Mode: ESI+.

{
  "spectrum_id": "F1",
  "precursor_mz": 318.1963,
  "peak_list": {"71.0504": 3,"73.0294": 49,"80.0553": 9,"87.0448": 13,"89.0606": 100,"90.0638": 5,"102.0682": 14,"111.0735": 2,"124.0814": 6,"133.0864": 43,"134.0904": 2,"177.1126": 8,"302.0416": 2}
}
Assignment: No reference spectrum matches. No formula scored well. Low-mass fragments fit 89.0606 C4H9O2+, 87.0448 C4H7O2+. Commonly read as 89.0606 (polyethylene glycol unit), though other structures fit. Eluted at 2.7 min.

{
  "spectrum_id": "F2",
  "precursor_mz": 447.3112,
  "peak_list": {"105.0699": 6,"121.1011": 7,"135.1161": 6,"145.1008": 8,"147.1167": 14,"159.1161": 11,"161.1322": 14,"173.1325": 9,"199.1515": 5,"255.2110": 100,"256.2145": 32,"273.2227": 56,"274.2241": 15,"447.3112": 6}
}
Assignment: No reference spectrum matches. No formula scored well. Low-mass fragments fit 173.1325 C13H17+, 147.1167 C11H15+, 121.1011 C9H13+, 105.0699 C8H9+. Eluted at 5.2 min.

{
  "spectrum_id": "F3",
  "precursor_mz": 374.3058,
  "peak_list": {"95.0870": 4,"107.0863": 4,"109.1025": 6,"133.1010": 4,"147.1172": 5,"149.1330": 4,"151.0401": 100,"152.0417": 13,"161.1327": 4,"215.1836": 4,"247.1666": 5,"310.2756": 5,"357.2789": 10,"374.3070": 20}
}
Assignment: Ion formula C24H40NO2+; adduct and structure open. Another ion of the same compound would help confirm this. Some main peaks are unassigned, so the spectrum may be mixed. Eluted at 3.3 min.

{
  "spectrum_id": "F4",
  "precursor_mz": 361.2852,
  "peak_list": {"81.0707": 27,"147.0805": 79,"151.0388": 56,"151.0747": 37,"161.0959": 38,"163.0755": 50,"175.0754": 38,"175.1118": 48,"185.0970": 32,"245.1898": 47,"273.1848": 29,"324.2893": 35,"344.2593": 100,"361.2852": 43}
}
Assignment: Ion formula probably C22H37N2O2+. Eluted at 3.3 min.
Peak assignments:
  361.2852: precursor
  344.2593: C22H34NO2+ (NH3 lost)
  273.1848: C18H25O2+ (C4H12N2 lost)
  245.1898: C17H25O+ (C5H12N2O lost)
  185.0970: C13H13O+ (C9H24N2O lost)
  175.1118: C12H15O+ (C10H22N2O lost)
  175.0754: C11H11O2+ (C11H26N2 lost)
  163.0755: C10H11O2+ (C12H26N2 lost)
  161.0959: C11H13O+
  147.0805: C10H11O+
  81.0707: C6H9+

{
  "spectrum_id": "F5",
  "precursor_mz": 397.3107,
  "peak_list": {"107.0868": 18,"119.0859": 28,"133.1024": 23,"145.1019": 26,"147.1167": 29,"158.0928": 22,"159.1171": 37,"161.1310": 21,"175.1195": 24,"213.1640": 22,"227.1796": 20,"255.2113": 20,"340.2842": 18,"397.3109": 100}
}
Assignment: C27H41O2+; most likely C27H44O4 as [M+H-2H2O]+. No structure assigned. Eluted at 4.4 min.
Peak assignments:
  397.3109: precursor
  255.2113: C19H27+ (C8H14O2 lost)
  227.1796: C17H23+ (C10H18O2 lost)
  213.1640: C16H21+ (C11H20O2 lost)
  159.1171: C12H15+
  147.1167: C11H15+
  145.1019: C11H13+
  133.1024: C10H13+
  119.0859: C9H11+
  107.0868: C8H11+

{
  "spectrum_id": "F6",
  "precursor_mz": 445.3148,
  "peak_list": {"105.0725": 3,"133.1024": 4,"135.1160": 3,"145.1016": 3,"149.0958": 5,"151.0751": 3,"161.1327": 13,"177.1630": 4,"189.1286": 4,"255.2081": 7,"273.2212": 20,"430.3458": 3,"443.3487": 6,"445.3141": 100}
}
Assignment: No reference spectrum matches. No formula scored well. Low-mass fragments fit 161.1327 C12H17+, 145.1016 C11H13+. Eluted at 4.9 min.

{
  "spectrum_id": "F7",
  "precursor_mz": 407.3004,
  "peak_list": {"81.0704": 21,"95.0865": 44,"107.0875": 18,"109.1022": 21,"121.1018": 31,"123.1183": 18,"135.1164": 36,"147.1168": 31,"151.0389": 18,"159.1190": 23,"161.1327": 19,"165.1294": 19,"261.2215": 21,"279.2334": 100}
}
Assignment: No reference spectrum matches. No formula scored well. Low-mass fragments fit 161.1327 C12H17+, 147.1168 C11H15+, 121.1018 C9H13+, 109.1022 C8H13+, 95.0865 C7H11+, 81.0704 C6H9+. Eluted at 3.2 min.

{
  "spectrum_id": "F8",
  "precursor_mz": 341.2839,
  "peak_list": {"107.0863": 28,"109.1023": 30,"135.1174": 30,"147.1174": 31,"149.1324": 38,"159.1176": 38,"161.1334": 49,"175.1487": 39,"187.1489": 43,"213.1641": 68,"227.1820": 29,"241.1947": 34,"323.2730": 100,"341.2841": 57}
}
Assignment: Ion formula C24H37O+; adduct and structure open. Eluted at 5.2 min.
Peak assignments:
  341.2841: precursor
  213.1641: C16H21+ (C8H16O lost)
  187.1489: C14H19+ (C10H18O lost)
  175.1487: C13H19+ (C11H18O lost)
  161.1334: C12H17+ (C12H20O lost)
  159.1176: C12H15+ (C12H22O lost)
  149.1324: C11H17+ (C13H20O lost)
  147.1174: C11H15+ (C13H22O lost)
  135.1174: C10H15+
  109.1023: C8H13+
  107.0863: C8H11+

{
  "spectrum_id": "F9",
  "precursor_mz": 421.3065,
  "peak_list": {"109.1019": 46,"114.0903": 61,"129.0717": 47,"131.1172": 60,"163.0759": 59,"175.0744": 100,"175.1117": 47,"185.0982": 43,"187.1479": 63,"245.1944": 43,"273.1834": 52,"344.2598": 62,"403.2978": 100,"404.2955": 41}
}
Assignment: Ion formula probably C24H41N2O4+. Eluted at 3.9 min.

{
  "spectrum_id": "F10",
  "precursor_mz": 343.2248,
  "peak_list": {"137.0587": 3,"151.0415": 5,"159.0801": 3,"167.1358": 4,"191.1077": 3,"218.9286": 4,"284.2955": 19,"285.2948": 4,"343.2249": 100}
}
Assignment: Ion formula C20H32NaO3+; adduct and structure open. Another ion of the same compound would help confirm this. Eluted at 4.8 min.

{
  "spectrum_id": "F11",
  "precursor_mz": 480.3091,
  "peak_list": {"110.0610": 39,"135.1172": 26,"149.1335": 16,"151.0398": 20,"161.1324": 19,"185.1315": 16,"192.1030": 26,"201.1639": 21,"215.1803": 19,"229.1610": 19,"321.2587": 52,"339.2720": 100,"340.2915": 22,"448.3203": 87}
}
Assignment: Ion formula C23H47NO7P+; adduct and structure open. This scan alone may not settle the call. Eluted at 5.0 min.
Peak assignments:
  215.1803: C16H23+
  201.1639: C15H21+
  192.1030: C11H14NO2+
  161.1324: C12H17+
  151.0398: C8H7O3+
  149.1335: C11H17+
  135.1172: C10H15+
  110.0610: C6H8NO+

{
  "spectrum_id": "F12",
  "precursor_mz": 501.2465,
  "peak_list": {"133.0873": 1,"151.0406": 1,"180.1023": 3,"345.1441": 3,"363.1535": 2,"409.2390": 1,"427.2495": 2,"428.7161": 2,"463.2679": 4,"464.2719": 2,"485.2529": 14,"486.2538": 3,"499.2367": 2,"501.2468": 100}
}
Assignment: Ion formula probably C26H38NaO8+. Eluted at 3.0 min.

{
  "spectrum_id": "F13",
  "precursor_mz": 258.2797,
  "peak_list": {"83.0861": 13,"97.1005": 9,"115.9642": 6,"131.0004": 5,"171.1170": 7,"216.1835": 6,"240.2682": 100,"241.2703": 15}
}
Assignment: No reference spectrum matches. No formula scored well. Eluted at 4.6 min.

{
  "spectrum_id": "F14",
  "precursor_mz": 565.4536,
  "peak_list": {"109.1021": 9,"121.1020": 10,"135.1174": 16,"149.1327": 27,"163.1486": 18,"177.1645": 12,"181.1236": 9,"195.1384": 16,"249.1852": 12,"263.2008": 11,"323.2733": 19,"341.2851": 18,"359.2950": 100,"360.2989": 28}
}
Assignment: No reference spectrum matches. No formula scored well. Low-mass fragments fit 163.1486 C12H19+, 149.1327 C11H17+, 135.1174 C10H15+, 121.1020 C9H13+, 109.1021 C8H13+. Eluted at 5.3 min.

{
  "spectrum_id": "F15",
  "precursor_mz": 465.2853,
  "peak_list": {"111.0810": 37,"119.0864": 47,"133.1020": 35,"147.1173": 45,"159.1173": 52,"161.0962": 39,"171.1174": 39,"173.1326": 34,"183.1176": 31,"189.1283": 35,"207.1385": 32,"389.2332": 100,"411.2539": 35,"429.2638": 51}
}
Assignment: Ion formula probably C26H41O7+. Eluted at 3.0 min.
Peak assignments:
  429.2638: C26H37O5+ (2 H2O lost)
  411.2539: C26H35O4+ (3 H2O lost)
  389.2332: C23H33O5+ (C3H8O2 lost)
  207.1385: C13H19O2+
  189.1283: C13H17O+
  183.1176: C14H15+
  173.1326: C13H17+
  171.1174: C13H15+
  161.0962: C11H13O+
  159.1173: C12H15+
  147.1173: C11H15+
  133.1020: C10H13+
  119.0864: C9H11+
  111.0810: C7H11O+

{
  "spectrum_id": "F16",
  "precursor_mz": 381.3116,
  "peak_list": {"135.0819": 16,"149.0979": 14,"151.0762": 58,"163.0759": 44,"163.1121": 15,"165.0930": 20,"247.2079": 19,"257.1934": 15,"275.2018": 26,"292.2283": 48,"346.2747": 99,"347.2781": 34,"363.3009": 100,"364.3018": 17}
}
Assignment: Ion formula probably C22H41N2O3+. Eluted at 3.5 min.
Peak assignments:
  363.3009: C22H39N2O2+ (H2O lost)
  346.2747: C22H36NO2+ (H2O + NH3 lost)
  292.2283: C18H30NO2+ (C4H11NO lost)
  163.1121: C11H15O+
  163.0759: C10H11O2+
  151.0762: C9H11O2+
  135.0819: C9H11O+

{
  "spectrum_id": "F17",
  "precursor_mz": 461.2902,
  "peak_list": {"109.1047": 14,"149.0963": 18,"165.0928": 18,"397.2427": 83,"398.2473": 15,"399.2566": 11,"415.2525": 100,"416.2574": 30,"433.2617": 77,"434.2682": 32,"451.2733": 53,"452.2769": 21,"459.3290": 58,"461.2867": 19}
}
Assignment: Ion formula probably C27H41O6+. Some main peaks are unassigned, so the spectrum may be mixed. Eluted at 5.3 min.

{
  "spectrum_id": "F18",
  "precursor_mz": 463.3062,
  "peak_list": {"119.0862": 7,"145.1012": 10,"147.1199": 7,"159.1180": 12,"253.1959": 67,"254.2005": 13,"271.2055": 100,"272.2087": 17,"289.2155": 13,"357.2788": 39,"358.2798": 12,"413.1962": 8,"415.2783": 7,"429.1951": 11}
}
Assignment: C27H43O6+; most likely C27H42O6 as [M+H]+. No structure assigned. This scan alone may not settle the call. Eluted at 4.3 min.
Peak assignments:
  357.2788: C24H37O2+ (C3H6O4 lost)
  271.2055: C19H27O+ (C8H16O5 lost)
  253.1959: C19H25+
  159.1180: C12H15+
  145.1012: C11H13+
  119.0862: C9H11+

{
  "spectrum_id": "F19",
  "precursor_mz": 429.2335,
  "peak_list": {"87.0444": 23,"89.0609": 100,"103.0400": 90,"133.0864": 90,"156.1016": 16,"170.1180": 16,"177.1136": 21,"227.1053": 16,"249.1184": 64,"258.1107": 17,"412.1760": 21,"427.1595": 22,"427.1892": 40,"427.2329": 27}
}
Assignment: Ion formula probably C18H37O11+. Eluted at 2.5 min.

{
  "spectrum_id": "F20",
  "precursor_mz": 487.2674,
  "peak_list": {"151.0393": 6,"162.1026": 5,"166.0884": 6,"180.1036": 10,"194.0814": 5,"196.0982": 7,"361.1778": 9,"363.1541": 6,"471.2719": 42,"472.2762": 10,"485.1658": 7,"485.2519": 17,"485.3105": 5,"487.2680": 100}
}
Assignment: Ion formula probably C26H40NaO7+. Eluted at 3.0 min.

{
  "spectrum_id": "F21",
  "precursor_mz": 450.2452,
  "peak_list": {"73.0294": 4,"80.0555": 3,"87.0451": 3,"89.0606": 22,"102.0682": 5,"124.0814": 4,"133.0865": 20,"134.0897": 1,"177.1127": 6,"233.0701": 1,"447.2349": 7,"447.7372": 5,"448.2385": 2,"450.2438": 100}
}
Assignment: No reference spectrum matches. No formula scored well. Low-mass fragments fit 133.0865 C6H13O3+, 89.0606 C4H9O2+. Commonly read as 133.0865 (polyethylene glycol unit), 89.0606 (polyethylene glycol unit), though other structures fit. Eluted at 2.8 min.

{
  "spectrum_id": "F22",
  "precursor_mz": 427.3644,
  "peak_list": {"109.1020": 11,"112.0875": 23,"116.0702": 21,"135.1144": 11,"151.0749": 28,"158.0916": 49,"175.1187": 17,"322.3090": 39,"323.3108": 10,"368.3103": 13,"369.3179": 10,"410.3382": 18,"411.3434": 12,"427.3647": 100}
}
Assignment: C23H47N4O3+; most likely C23H46N4O3 as [M+H]+. No structure assigned. Class: Carboxylic acids and derivatives. Eluted at 5.0 min.
Peak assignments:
  427.3647: precursor
  410.3382: C23H44N3O3+ (NH3 lost)
  175.1187: C6H15N4O2+
  116.0702: C5H10NO2+
  112.0875: C5H10N3+
  109.1020: C8H13+

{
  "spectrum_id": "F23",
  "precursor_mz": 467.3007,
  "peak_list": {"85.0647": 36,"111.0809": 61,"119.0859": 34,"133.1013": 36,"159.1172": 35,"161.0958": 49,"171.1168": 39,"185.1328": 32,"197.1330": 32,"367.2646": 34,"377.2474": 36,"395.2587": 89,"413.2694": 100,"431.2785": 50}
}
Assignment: Ion formula probably C26H43O7+. Eluted at 3.0 min.
Peak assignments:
  413.2694: C26H37O4+ (3 H2O lost)
  395.2587: C26H35O3+ (H8O4 lost)
  377.2474: C26H33O2+ (H10O5 lost)
  367.2646: C25H35O2+ (CH8O5 lost)
  197.1330: C15H17+
  185.1328: C14H17+
  171.1168: C13H15+
  161.0958: C11H13O+
  159.1172: C12H15+
  133.1013: C10H13+
  119.0859: C9H11+
  111.0809: C7H11O+
  85.0647: C5H9O+

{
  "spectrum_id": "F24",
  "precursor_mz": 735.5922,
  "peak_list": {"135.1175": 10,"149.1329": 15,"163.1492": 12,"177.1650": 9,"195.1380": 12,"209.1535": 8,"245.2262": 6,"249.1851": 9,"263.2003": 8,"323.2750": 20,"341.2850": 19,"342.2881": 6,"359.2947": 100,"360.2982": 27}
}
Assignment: Tentatively CC(CCC(=O)OC1CCC2(C)C(CCC3C2CCC2(C)C(C(C)CCC(=O)O)CCC32)C1)C1CCC2C3CCC4CC(O)CCC4(C)C3CCC12C or a related isomer (C48H78O5, [M+H]+). Eluted at 5.3 min.
Peak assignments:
  359.2947: C24H39O2+
  341.2850: C24H37O+
  323.2750: C24H35+
  249.1851: C16H25O2+
  245.2262: C18H29+
  209.1535: C13H21O2+
  195.1380: C12H19O2+
  177.1650: C13H21+
  163.1492: C12H19+
  149.1329: C11H17+
  135.1175: C10H15+
Ranked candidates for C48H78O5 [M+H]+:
  CC(CCC(=O)OC1CCC2(C)C(CCC3C2CCC2(C)C(C(C)CCC(=O)O)CCC32)C1)C1CCC2C3CCC4CC(O)CCC4(C)C3CCC12C, p=0.13
  CC(CCC(=O)OC(=O)CCC(C)C1CCC2C3CCC4CC(O)CCC4(C)C3CCC12C)C1CCC2C3CCC4CC(O)CCC4(C)C3CCC12C, p=0.04
  none of these, p=0.83

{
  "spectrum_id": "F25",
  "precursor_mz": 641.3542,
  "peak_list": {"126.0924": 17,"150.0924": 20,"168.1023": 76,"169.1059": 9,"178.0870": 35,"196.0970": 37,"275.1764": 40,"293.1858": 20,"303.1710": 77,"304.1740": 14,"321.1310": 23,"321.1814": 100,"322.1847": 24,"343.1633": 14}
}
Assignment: Ion formula probably C34H49N4O8+. Another ion of the same compound would help confirm this. Eluted at 2.9 min.
Peak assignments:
  343.1633: C14H23N4O6+
  321.1814: C17H25N2O4+
  321.1310: C12H21N2O8+
  303.1710: C17H23N2O3+
  293.1858: C16H25N2O3+
  275.1764: C16H23N2O2+
  196.0970: C10H14NO3+
  178.0870: C10H12NO2+
  168.1023: C9H14NO2+
  150.0924: C9H12NO+
  126.0924: C7H12NO+

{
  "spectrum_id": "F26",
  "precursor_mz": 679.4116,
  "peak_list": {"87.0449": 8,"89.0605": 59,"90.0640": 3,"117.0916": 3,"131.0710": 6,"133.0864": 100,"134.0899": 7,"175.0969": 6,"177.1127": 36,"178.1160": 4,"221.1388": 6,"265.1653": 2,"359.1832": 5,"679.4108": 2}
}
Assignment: Tentatively HO-PEG15-OH, OCCOCCOCCOCCOCCOCCOCCOCCOCCOCCOCCOCCOCCOCCOCCO (C30H62O16, [M+H]+). Eluted at 2.7 min.
Peak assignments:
  679.4108: precursor
  221.1388: C10H21O5+
  177.1127: C8H17O4+
  175.0969: C8H15O4+
  133.0864: C6H13O3+
  131.0710: C6H11O3+
  89.0605: C4H9O2+
  87.0449: C4H7O2+
Ranked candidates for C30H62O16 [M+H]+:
  HO-PEG15-OH, OCCOCCOCCOCCOCCOCCOCCOCCOCCOCCOCCOCCOCCOCCOCCO, p=0.69
  none of these, p=0.31

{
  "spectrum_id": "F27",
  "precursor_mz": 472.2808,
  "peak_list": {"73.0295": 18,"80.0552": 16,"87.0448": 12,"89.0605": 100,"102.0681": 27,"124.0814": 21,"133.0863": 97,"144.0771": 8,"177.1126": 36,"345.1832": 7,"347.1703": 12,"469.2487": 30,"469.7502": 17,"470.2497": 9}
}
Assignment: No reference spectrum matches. No formula scored well. Low-mass fragments fit 144.0771 C5H10N3O2+, 133.0863 C6H13O3+, 89.0605 C4H9O2+, 87.0448 C4H7O2+. Commonly read as 133.0863 (polyethylene glycol unit), 89.0605 (polyethylene glycol unit), though other structures fit. Eluted at 2.8 min.

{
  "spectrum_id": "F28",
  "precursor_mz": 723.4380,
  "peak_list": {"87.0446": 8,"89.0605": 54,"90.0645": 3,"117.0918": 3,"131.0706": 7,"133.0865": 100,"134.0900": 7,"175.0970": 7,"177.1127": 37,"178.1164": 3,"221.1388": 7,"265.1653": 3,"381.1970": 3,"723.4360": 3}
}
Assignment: Tentatively HO-PEG16-OH, OCCOCCOCCOCCOCCOCCOCCOCCOCCOCCOCCOCCOCCOCCOCCOCCO (C32H66O17, [M+H]+). Eluted at 2.7 min.
Peak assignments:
  723.4360: precursor
  221.1388: C10H21O5+
  177.1127: C8H17O4+
  175.0970: C8H15O4+
  133.0865: C6H13O3+
  131.0706: C6H11O3+
  89.0605: C4H9O2+
  87.0446: C4H7O2+
Ranked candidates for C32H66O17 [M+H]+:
  HO-PEG16-OH, OCCOCCOCCOCCOCCOCCOCCOCCOCCOCCOCCOCCOCCOCCOCCOCCO, p=0.69
  none of these, p=0.31

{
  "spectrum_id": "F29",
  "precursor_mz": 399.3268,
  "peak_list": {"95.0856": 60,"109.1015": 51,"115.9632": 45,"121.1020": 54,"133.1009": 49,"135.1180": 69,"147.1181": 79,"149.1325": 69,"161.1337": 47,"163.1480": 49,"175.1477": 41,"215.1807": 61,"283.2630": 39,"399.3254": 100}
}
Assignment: C27H43O2+; most likely C27H46O4 as [M+H-2H2O]+. No structure assigned. Eluted at 5.4 min.
Peak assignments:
  399.3254: precursor
  283.2630: C18H35O2+ (C9H8 lost)
  215.1807: C16H23+ (C11H20O2 lost)
  163.1480: C12H19+
  161.1337: C12H17+
  149.1325: C11H17+
  147.1181: C11H15+
  135.1180: C10H15+
  133.1009: C10H13+
  121.1020: C9H13+
  109.1015: C8H13+
  95.0856: C7H11+
Ranked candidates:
  3beta,7beta-Dihydroxy-5beta-cholestan-26-oic acid, CC(CCCC(C)C1CCC2C3C(O)CC4CC(O)CCC4(C)C3CCC12C)C(=O)O as [M+H-2H2O]+, p=0.21
  3-hydroxy-5-cholestenoic acid, CC(CCCC(C)C1CCC2C3CC=C4CC(O)CCC4(C)C3CCC12C)C(=O)O as [M+H-H2O]+, p=0.20
  none of these, p=0.59
